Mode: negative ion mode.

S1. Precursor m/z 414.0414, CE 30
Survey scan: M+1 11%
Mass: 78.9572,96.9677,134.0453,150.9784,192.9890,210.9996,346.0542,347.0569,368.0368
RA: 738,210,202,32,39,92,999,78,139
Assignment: The ion is C11H14N5NaO9P-. This ion alone may not settle the call. RT = 2.3 min

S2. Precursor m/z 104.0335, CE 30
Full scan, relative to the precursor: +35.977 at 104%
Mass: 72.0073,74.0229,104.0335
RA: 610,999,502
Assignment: Precursor loses CH2O to 74.0229, CH4O to 72.0073. Formula: undetermined. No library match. RT = 0.9 min

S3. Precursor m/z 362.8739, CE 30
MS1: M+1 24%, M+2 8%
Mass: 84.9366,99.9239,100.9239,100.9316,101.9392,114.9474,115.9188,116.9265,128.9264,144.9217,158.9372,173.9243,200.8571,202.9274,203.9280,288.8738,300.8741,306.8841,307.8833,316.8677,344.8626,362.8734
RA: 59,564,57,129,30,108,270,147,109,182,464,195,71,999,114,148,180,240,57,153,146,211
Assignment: Reads as inorganic or metal-containing ion. RT = 0.4 min

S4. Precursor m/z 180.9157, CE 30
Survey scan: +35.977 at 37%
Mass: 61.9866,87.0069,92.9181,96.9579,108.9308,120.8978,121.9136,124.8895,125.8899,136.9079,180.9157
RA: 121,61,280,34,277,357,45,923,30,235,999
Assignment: Reads as inorganic or metal-containing ion. RT = 1.6 min

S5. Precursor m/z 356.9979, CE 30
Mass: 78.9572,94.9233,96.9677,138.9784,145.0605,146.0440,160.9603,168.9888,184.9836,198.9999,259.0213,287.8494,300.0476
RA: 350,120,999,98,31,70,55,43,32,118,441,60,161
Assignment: Tentative composition C6H15O13P2-. This ion alone may not settle the call. Some main peaks are unassigned, so the spectrum may be mixed. RT = 1.1 min

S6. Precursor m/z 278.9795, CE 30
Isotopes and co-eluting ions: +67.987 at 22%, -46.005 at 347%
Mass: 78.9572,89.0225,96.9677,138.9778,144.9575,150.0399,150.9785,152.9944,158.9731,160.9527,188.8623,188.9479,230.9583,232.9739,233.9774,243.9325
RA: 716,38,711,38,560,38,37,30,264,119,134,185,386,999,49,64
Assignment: Reads as inorganic or metal-containing ion. RT = 1.6 min

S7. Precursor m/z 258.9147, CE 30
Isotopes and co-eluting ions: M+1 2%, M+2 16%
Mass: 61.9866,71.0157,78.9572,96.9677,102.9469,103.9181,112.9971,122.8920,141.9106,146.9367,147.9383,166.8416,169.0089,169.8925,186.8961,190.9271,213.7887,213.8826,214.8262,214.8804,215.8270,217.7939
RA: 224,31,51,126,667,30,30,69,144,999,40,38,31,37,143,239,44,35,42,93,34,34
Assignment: Reads as inorganic or metal-containing ion. RT = 0.4 min

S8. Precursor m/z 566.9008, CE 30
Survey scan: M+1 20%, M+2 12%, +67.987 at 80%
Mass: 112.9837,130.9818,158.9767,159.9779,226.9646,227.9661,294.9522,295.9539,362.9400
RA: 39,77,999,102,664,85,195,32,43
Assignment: Reads as inorganic or metal-containing ion. RT = 0.7 min

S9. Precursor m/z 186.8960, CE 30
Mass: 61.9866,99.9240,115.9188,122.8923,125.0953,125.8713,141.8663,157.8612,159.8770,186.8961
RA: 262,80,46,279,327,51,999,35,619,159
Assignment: Reads as inorganic or metal-containing ion. The spectrum may be mixed. RT = 0.1 min

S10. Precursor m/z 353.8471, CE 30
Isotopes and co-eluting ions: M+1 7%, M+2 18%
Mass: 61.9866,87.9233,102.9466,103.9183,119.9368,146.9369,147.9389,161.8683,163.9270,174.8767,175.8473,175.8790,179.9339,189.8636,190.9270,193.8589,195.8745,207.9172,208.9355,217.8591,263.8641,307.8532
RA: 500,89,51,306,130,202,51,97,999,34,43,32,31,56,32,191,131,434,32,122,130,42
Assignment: Reads as inorganic or metal-containing ion. RT = 0.3 min

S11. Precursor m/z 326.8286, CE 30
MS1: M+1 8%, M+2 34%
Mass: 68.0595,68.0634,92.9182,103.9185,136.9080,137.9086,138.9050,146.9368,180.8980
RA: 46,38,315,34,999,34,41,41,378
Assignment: Reads as inorganic or metal-containing ion. RT = 0.2 min

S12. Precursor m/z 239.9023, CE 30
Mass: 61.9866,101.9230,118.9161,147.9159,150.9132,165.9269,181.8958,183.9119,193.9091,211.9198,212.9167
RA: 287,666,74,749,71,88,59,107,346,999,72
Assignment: Reads as inorganic or metal-containing ion. RT = 0.2 min

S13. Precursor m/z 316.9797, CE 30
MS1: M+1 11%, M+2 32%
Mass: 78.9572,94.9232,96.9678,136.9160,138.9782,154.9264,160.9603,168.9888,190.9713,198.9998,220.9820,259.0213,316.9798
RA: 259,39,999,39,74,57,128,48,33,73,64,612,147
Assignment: Reads as inorganic or metal-containing ion. RT = 1.1 min

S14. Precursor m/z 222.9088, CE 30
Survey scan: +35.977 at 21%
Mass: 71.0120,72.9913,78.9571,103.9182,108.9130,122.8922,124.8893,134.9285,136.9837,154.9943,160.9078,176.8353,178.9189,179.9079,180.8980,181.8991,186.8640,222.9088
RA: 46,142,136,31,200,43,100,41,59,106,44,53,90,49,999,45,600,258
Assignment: Reads as inorganic or metal-containing ion. RT = 1.3 min

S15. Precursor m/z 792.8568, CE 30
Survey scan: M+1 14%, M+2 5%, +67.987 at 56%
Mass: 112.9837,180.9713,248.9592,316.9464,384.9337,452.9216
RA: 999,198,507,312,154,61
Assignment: Probably not a sample metabolite as such: salt cluster ion, C12H8O20F6Na9-. RT = 0.7 min

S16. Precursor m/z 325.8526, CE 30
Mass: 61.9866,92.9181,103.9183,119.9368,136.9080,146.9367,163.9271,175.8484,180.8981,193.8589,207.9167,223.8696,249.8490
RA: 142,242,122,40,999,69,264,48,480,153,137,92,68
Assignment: Reads as inorganic or metal-containing ion. RT = 0.3 min

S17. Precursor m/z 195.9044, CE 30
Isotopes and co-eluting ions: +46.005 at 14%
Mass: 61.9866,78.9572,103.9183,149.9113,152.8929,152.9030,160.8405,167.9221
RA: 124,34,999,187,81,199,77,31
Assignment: Reads as inorganic or metal-containing ion. RT = 0.3 min

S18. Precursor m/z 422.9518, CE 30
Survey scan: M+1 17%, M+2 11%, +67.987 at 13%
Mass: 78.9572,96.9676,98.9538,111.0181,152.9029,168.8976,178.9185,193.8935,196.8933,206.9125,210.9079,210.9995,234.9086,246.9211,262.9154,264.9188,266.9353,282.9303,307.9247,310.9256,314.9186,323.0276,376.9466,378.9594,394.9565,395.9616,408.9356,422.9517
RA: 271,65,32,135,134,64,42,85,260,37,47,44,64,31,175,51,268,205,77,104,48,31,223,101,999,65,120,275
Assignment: Reads as inorganic or metal-containing ion. RT = 1.9 min

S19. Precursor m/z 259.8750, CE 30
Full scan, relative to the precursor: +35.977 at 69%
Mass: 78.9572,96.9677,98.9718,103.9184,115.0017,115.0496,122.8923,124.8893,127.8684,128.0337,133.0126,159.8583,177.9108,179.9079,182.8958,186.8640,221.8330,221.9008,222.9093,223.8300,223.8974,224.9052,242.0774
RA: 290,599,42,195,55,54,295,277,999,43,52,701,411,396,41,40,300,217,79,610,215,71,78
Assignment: Reads as inorganic or metal-containing ion. RT = 1.4 min

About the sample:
Sample origin: Homo sapiens
This injection: strain: RKO; genotype: wild type (negative control shRNA); material: colorectal cancer cells; time: 72 h pyruvate deprivation; treatment: nicotinamide 10 mM for 6 h, then pyruvate deprivation; method: negative mode, HSS T3 reversed phase
Data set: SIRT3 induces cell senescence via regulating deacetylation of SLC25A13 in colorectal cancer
